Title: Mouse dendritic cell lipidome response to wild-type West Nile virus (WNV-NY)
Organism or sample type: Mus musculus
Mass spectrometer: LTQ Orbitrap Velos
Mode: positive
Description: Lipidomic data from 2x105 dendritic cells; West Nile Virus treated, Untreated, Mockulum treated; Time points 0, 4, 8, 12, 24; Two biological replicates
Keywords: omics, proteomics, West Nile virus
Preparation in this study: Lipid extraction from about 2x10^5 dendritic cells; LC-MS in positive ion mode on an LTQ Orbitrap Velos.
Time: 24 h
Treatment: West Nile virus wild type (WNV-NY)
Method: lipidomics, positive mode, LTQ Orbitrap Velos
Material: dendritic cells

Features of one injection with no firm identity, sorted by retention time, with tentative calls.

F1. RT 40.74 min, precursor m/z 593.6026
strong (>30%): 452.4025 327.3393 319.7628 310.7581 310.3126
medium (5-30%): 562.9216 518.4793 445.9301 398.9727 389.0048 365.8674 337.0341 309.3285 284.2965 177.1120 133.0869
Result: Ion formula probably C38H77N2O2+.

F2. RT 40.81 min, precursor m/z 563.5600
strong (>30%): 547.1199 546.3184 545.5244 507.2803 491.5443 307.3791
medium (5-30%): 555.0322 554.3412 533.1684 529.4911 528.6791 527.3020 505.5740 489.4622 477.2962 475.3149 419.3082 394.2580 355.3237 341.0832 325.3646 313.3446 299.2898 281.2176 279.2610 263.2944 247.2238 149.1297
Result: Small ions: 149.1297 C6H17N2O2+. Formula: undetermined. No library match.

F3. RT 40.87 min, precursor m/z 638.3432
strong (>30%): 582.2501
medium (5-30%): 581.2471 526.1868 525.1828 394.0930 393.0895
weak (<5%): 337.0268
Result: Ion formula probably C33H54NO7P2+. Another ion of the same compound would help confirm this. Much of the strong signal is not assigned to this ion.

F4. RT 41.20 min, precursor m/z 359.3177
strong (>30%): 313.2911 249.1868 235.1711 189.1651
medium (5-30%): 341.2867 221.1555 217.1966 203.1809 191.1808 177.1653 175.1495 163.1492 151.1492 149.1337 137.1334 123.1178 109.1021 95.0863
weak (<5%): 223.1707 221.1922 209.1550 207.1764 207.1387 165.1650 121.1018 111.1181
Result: Small ions: 151.1492 C11H19+, 149.1337 C11H17+, 137.1334 C10H17+, 123.1178 C9H15+, 109.1021 C8H13+, 95.0863 C7H11+. Formula: undetermined. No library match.

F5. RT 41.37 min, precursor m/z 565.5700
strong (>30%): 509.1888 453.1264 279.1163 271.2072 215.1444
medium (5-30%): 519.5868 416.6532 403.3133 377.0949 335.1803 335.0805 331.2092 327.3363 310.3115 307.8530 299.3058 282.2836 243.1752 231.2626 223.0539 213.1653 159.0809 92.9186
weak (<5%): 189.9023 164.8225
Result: Ion formula probably C36H73N2O2+.

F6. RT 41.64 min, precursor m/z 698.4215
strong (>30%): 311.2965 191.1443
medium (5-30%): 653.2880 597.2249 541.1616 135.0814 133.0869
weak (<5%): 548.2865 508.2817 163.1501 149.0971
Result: Small ions: 135.0814 C9H11O+, 133.0869 C6H13O3+. Formula: undetermined. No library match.

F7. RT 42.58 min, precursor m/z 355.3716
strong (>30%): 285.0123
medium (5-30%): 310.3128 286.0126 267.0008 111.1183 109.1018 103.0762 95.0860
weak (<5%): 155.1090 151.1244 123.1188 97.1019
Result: Reads as siloxane background ion.

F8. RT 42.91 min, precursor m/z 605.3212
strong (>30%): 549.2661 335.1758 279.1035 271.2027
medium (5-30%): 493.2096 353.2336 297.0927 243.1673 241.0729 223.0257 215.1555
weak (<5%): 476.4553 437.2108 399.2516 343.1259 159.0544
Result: The ion is C33H51O6P2+. This scan alone may not settle the call.

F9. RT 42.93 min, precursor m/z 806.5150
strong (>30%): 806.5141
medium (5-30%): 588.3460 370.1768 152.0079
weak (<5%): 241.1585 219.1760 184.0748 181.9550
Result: Tentatively CC(C)Cc1cc(Cn2c(=O)n(Cc3cc(CC(C)C)c(O)c(C(C)(C)C)c3)c(=O)n(Cc3cc(CC(C)C)c(O)c(C(C)(C)C)c3)c2=O)cc(C(C)(C)C)c1O or a related isomer (C48H69N3O6, [M+Na]+). Likely class: Benzene and substituted derivatives.
Chance of each structure for C48H69N3O6 [M+Na]+: Irganox 3114, CC(C)(C)c1cc(Cn2c(=O)n(Cc3cc(C(C)(C)C)c(O)c(C(C)(C)C)c3)c(=O)n(Cc3cc(C(C)(C)C)c(O)c(C(C)(C)C)c3)c2=O)cc(C(C)(C)C)c1O: 30% | CC(C)Cc1cc(Cn2c(=O)n(Cc3cc(CC(C)C)c(O)c(C(C)(C)C)c3)c(=O)n(Cc3cc(CC(C)C)c(O)c(C(C)(C)C)c3)c2=O)cc(C(C)(C)C)c1O: 3% | not listed: 67%
Assigned peaks: 152.0079 C3H3N3NaO3+ | 184.0748 C10H11NNaO+ | 219.1760 C15H23O+ | 241.1585 C15H22NaO+ | 370.1768 C18H25N3NaO4+ | 806.5141 precursor

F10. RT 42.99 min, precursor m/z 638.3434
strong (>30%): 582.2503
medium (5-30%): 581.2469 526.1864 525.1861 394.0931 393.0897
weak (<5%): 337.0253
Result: Ion formula probably C33H54NO7P2+. Another ion of the same compound would help confirm this. Much of the strong signal is not assigned to this ion.

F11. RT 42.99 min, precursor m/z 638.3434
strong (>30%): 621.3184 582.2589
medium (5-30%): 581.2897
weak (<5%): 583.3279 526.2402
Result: Ion formula probably C33H54NO7P2+. Another ion of the same compound would help confirm this. Much of the strong signal is not assigned to this ion.

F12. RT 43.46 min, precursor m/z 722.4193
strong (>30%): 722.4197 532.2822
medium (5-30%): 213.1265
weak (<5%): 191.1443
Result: Ion C42H57N3NaO6+, likely [M+Na]+ of C42H57N3O6; structure open. Likely class: Benzene and substituted derivatives.
Chance of each structure for C42H57N3O6 [M+Na]+: Antioxidant TH-1790, Cc1cc(C(C)(C)C)c(O)c(C)c1Cn1c(=O)n(Cc2c(C)cc(C(C)(C)C)c(O)c2C)c(=O)n(Cc2c(C)cc(C(C)(C)C)c(O)c2C)c1=O: 30% | CCc1cc(Cn2c(=O)n(Cc3cc(CC)c(O)c(C(C)(C)C)c3)c(=O)n(Cc3cc(CC)c(O)c(C(C)(C)C)c3)c2=O)cc(C(C)(C)C)c1O: 4% | CC(C)c1cc(Cn2c(=O)n(Cc3cc(C(C)C)c(O)c(C(C)C)c3)c(=O)n(Cc3cc(C(C)C)c(O)c(C(C)C)c3)c2=O)cc(C(C)C)c1O: 4% | not listed: 62%
Assigned peaks: 191.1443 C13H19O+ | 213.1265 C13H18NaO+ | 532.2822 C29H39N3NaO5+ | 722.4197 precursor

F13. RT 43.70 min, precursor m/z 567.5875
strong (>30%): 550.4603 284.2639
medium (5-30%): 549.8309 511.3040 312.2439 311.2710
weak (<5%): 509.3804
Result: Ion formula probably C36H75N2O2+. Much of the strong signal is not assigned to this ion.

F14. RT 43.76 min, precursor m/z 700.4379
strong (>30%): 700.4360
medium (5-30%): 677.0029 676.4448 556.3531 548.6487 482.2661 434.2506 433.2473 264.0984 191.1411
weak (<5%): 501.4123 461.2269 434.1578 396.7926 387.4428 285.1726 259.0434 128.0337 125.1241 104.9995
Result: Ion formula probably C42H58N3O6+. Another ion of the same compound would help confirm this.

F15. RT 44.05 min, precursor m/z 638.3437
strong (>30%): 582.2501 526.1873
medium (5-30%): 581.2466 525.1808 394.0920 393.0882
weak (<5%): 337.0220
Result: Ion formula probably C33H54NO7P2+. Another ion of the same compound would help confirm this. Much of the strong signal is not assigned to this ion.

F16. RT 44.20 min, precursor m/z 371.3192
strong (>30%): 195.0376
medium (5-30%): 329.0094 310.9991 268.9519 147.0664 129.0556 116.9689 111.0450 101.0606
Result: The ion is C22H43O4+. Much of the strong signal is not assigned to this ion.

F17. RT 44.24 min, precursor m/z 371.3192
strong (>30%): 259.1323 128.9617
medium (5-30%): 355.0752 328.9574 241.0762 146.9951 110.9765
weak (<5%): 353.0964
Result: The ion is C22H43O4+. This scan alone may not settle the call. Much of the strong signal is not assigned to this ion.

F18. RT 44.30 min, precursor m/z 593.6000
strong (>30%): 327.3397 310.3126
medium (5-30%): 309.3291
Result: [M+H]+ of C38H76N2O2; probably CCCCCCCCCCCCCCCCCC(=O)NCCNC(=O)CCCCCCCCCCCCCCCCC or a near isomer. Likely class: Fatty Acyls.
Chance of each structure for C38H76N2O2 [M+H]+: CCCCCCCCCCCCCCCCCC(=O)NCCNC(=O)CCCCCCCCCCCCCCCCC: 74% | not listed: 26%
Assigned peaks: 309.3291 C20H41N2+ | 310.3126 C20H40NO+ | 327.3397 C20H43N2O+

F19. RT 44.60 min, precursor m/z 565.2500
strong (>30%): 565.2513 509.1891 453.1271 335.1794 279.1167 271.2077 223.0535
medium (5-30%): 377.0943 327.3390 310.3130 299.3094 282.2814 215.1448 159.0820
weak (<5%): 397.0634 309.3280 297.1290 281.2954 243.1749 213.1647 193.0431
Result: Ion formula probably C29H43O7P2+.
Assigned peaks: 159.0820 C11H11O+ | 215.1448 C15H19O+ | 223.0535 C11H12O3P+ | 271.2077 C19H27O+ | 279.1167 C15H20O3P+ | 335.1794 C19H28O3P+ | 377.0943 C15H23O7P2+ | 453.1271 C21H27O7P2+ | 509.1891 C25H35O7P2+ loss of C4H8 | 565.2513 precursor
